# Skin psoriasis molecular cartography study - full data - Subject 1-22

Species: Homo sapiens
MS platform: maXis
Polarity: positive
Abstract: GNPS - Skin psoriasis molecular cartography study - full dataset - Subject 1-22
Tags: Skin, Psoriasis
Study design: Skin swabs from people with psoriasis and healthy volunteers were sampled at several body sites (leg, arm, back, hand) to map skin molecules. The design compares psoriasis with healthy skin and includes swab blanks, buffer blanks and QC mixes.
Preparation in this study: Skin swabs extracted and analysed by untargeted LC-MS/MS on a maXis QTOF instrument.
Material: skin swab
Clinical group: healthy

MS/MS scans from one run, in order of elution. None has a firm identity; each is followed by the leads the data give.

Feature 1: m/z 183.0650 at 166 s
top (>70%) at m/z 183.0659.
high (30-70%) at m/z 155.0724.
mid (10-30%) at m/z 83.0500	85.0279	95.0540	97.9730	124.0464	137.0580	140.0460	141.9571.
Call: C9H11O4+; most likely C9H10O4 as [M+H]+. No structure assigned.

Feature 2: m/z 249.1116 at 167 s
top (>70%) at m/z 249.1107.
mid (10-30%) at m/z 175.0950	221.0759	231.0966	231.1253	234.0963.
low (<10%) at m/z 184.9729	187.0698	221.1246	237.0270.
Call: Tentative composition C14H17O4+. A better scan would help confirm this.

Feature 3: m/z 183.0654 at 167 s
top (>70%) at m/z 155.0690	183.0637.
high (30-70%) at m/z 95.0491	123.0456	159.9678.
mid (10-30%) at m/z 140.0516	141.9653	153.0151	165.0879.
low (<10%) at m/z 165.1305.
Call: The ion is C9H11O4+. A better scan would help confirm this.

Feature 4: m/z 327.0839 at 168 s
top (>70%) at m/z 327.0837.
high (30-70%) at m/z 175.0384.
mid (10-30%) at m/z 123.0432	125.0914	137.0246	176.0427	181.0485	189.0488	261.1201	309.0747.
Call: Tentative composition C18H15O6+. A better scan would help confirm this.

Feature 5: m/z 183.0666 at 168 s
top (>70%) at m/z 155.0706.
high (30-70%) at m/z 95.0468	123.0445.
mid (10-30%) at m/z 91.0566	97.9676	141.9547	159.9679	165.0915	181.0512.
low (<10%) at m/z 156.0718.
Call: Mass differences fit CO to 155.0706, C2H4O2 to 123.0445. Small ions: 155.0706 C8H11O3+, 123.0445 C7H7O2+.

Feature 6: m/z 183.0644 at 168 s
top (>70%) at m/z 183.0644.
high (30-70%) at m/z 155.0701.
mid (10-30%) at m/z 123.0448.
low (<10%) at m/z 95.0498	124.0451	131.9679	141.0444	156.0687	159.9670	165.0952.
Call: [M+H]+ of C9H10O4; probably Syringaldehyde, COc1cc(C=O)cc(OC)c1O or a near isomer. Likely class: Phenols.
Assigned peaks: m/z 95.0498 C6H7O+ (C3H4O3 lost); m/z 123.0448 C7H7O2+ (C2H4O2 lost); m/z 155.0701 C8H11O3+ (CO lost); m/z 183.0644 C9H11O4+ (precursor)
Possible structures for C9H10O4 [M+H]+ (probability): Syringaldehyde, COc1cc(C=O)cc(OC)c1O: 20%; COC1=C(OC)C2OC2(C=O)C=C1: 3%; 4-hydroxy-2,5-dimethoxybenzaldehyde, COc1cc(C=O)c(OC)cc1O: 3%; not listed: 74%

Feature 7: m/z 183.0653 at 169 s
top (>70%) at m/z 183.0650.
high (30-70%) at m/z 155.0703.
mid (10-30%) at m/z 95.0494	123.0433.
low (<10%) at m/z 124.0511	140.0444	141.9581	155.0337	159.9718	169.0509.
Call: Tentatively Syringaldehyde, COc1cc(C=O)cc(OC)c1O (C9H10O4, [M+H]+). Likely class: Phenols.
Assigned peaks: m/z 95.0494 C6H7O+ (C3H4O3 lost); m/z 123.0433 C7H7O2+ (C2H4O2 lost); m/z 124.0511 C7H8O2+•; m/z 155.0337 C7H7O4+ (C2H4 lost); m/z 155.0703 C8H11O3+ (CO lost); m/z 183.0650 C9H11O4+ (precursor)
Possible structures for C9H10O4 [M+H]+ (probability): Syringaldehyde, COc1cc(C=O)cc(OC)c1O: 69%; not listed: 31%

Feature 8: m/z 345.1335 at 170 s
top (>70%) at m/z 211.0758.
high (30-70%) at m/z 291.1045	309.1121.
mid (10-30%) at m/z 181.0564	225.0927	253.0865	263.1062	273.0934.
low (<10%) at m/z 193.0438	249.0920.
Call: C19H21O6+; most likely C19H20O6 as [M+H]+. No structure assigned.
Assigned peaks: m/z 211.0758 C14H11O2+ (C5H10O4 lost); m/z 249.0920 C17H13O2+ (C2H8O4 lost); m/z 253.0865 C16H13O3+ (C3H8O3 lost); m/z 263.1062 C18H15O2+ (CH6O4 lost); m/z 309.1121 C19H17O4+ (2 H2O lost)
Possible structures for C19H20O6 [M+H]+ (probability): CC1CC(=O)C2=C(C1)CC(O)C1(O)C2C(=O)c2cccc(O)c2C1O: 10%; Saccharosporone B, CC1CC(O)C2C3=C(CC(O)C2(O)C1)C(=O)c1c(O)cccc1C3=O: 5%; Carpinontriol A, O=C1CC(O)C(O)Cc2ccc(O)c(c2)-c2cc(ccc2O)CC1O: 4%; not listed: 81%

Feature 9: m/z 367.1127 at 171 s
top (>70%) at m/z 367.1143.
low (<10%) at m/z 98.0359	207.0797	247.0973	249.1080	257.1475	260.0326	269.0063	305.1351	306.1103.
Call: C19H20NaO6+; most likely C19H20O6 as [M+Na]+. No structure assigned. Another ion of the same compound would help confirm this.
Assigned peaks: m/z 207.0797 C15H11O+ (C4H9NaO5 lost); m/z 247.0973 C14H15O4+ (C5H5NaO2 lost); m/z 260.0326 C13H8O6+•; m/z 306.1103 C16H18O6+•; m/z 367.1143 C19H20NaO6+ (precursor)

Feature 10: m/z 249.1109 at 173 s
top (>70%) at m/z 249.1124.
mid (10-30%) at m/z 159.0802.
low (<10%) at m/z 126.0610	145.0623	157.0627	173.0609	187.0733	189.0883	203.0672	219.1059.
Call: Tentative composition C14H17O4+. A better scan would help confirm this.

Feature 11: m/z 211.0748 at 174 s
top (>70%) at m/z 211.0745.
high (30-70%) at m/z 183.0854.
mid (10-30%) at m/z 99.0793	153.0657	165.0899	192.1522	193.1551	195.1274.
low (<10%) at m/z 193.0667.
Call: Tentative composition C14H11O2+.

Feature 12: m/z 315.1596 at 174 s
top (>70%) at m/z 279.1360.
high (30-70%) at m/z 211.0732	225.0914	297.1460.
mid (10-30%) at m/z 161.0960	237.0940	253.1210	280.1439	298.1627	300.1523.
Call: C19H23O4+; most likely C19H22O4 as [M+H]+. No structure assigned.
Assigned peaks: m/z 161.0960 C11H13O+ (C8H10O3 lost); m/z 225.0914 C15H13O2+ (C4H10O2 lost); m/z 253.1210 C17H17O2+ (C2H6O2 lost); m/z 279.1360 C19H19O2+ (2 H2O lost); m/z 280.1439 C19H20O2+•; m/z 297.1460 C19H21O3+ (H2O lost)

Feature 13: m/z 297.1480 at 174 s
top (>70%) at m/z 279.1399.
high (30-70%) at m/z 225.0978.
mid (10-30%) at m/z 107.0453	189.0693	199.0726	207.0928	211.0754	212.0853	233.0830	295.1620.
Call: C19H21O3+; most likely C19H20O3 as [M+H]+. No structure assigned. Much of the strong signal is not assigned to this ion.

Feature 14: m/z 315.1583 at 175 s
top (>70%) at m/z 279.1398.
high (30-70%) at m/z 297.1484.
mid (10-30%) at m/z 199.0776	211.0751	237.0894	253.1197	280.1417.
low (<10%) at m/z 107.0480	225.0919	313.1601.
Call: The ion is C19H23O4+. A better scan would help confirm this.

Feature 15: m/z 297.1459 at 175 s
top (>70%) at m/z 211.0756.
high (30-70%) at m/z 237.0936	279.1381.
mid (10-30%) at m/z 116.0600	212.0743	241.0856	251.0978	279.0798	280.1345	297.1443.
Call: Tentative composition C19H21O3+. A better scan would help confirm this. Much of the strong signal is not assigned to this ion.

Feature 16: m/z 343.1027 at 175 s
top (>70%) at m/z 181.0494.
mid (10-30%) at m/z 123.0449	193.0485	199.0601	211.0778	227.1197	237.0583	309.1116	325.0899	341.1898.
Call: Tentative composition C15H19O9+.
Assigned peaks: m/z 123.0449 C7H7O2+; m/z 181.0494 C9H9O4+ (C6H10O5 lost); m/z 193.0485 C10H9O4+ (C5H10O5 lost); m/z 199.0601 C9H11O5+ (C6H8O4 lost); m/z 237.0583 C8H13O8+ (C7H6O lost); m/z 325.0899 C15H17O8+ (H2O lost)

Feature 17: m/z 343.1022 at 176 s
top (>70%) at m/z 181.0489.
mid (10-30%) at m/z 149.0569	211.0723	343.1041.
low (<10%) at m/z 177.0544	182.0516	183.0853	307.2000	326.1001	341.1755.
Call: C15H19O9+; most likely C15H18O9 as [M+H]+. No structure assigned. A better scan would help confirm this.
Assigned peaks: m/z 177.0544 C10H9O3+ (C5H10O6 lost); m/z 181.0489 C9H9O4+ (C6H10O5 lost); m/z 343.1041 C15H19O9+ (precursor)

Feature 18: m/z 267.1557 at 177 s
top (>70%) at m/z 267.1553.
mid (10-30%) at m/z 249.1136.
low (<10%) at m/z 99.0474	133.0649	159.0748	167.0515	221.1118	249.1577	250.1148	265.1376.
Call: The ion is C13H24NaO4+. A better scan would help confirm this.

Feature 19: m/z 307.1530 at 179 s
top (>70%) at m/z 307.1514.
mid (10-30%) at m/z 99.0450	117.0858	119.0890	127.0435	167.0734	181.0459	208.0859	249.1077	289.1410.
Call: Tentative composition C15H24NaO5+. A better scan would help confirm this.

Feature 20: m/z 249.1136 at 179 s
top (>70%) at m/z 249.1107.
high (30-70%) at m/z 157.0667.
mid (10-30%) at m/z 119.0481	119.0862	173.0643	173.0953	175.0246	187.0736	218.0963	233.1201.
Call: The ion is C14H17O4+. A better scan would help confirm this.

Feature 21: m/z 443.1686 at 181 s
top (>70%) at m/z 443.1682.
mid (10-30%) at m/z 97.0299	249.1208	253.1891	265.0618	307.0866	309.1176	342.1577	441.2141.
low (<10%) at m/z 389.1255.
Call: Tentative composition C22H28NaO8+. A better scan would help confirm this.

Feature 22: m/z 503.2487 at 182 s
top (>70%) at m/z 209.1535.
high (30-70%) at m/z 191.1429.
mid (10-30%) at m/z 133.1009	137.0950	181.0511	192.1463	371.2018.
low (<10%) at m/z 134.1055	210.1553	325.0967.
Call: The ion is C24H39O11+. A better scan would help confirm this.
Assigned peaks: m/z 133.1009 C10H13+; m/z 137.0950 C9H13O+; m/z 191.1429 C13H19O+; m/z 209.1535 C13H21O2+

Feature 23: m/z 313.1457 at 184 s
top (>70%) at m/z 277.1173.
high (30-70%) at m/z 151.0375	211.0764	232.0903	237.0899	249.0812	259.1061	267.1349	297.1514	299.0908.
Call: The ion is C19H21O4+. A better scan would help confirm this. Much of the strong signal is not assigned to this ion.

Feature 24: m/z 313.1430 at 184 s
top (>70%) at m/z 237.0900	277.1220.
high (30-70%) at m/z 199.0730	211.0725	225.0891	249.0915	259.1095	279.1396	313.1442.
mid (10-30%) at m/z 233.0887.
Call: C19H21O4+; most likely C19H20O4 as [M+H]+. No structure assigned.

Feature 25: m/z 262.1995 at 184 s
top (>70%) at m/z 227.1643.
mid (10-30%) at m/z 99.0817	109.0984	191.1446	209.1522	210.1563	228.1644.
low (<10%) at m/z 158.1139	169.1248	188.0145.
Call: C13H28NO4+; most likely C13H24O4 as [M+NH4]+. No structure assigned. A better scan would help confirm this.
Assigned peaks: m/z 209.1522 C13H21O2+ (2 H2O + NH3 lost); m/z 227.1643 C13H23O3+ (H2O + NH3 lost)

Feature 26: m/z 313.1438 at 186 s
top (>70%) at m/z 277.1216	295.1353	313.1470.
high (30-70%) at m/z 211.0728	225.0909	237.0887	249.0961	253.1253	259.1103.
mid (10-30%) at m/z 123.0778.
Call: Mass differences fit 2 H2O to 277.1216, 3 H2O to 259.1103.

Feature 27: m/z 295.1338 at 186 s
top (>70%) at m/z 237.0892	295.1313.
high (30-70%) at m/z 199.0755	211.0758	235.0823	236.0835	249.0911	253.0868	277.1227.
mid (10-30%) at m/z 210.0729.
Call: Tentative composition C19H19O3+.

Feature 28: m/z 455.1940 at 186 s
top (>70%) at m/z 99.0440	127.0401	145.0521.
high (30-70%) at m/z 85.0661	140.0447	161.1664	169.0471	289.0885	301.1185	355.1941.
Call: Tentative composition C22H31O10+. A better scan would help confirm this. Much of the strong signal is not assigned to this ion.

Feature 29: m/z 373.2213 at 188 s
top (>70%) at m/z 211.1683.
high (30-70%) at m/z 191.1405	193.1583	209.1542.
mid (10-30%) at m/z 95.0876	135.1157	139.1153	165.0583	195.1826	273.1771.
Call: C19H33O7+; most likely C19H32O7 as [M+H]+. No structure assigned. Much of the strong signal is not assigned to this ion.

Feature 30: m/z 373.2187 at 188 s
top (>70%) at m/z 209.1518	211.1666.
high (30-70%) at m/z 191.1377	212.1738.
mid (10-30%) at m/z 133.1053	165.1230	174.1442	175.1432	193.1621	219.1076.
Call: Tentative composition C19H33O7+. A better scan would help confirm this. Much of the strong signal is not assigned to this ion.

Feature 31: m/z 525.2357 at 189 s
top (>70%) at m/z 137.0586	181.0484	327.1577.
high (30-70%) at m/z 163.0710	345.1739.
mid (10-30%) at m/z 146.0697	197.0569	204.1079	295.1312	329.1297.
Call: Tentative composition C26H37O11+. A better scan would help confirm this.
Assigned peaks: m/z 137.0586 C8H9O2+; m/z 181.0484 C9H9O4+; m/z 327.1577 C20H23O4+ (C6H14O7 lost); m/z 345.1739 C13H29O10+ (C13H8O lost)
Possible structures for C26H36O11 [M+H]+ (probability): COc1cc(CC(CO)C(CO)Cc2ccc(OC3OC(CO)C(O)C(O)C3O)c(OC)c2)ccc1O: 14%; not listed: 86%

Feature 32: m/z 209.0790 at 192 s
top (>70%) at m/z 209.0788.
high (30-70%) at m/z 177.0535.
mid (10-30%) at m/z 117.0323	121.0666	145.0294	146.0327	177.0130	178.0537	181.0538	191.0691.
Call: The ion is C11H13O4+. A better scan would help confirm this.

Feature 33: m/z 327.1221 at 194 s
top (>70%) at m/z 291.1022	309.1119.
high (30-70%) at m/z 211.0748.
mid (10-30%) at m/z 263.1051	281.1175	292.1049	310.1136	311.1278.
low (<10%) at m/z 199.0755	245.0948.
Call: C19H19O5+; most likely C19H18O5 as [M+H]+. No structure assigned.
Assigned peaks: m/z 199.0755 C13H11O2+ (C6H8O3 lost); m/z 211.0748 C14H11O2+ (C5H8O3 lost); m/z 245.0948 C18H13O+ (CH6O4 lost); m/z 263.1051 C18H15O2+ (CH2O2 + H2O lost); m/z 281.1175 C18H17O3+ (CH2O2 lost); m/z 291.1022 C19H15O3+ (2 H2O lost); m/z 309.1119 C19H17O4+ (H2O lost)

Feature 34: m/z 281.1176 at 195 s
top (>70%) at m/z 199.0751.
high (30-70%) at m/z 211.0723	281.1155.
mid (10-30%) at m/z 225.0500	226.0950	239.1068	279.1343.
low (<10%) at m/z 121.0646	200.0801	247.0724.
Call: Tentative composition C18H17O3+.
Assigned peaks: m/z 121.0646 C8H9O+ (C10H8O2 lost); m/z 199.0751 C13H11O2+ (C5H6O lost); m/z 239.1068 C16H15O2+ (C2H2O lost); m/z 281.1155 C18H17O3+ (precursor)
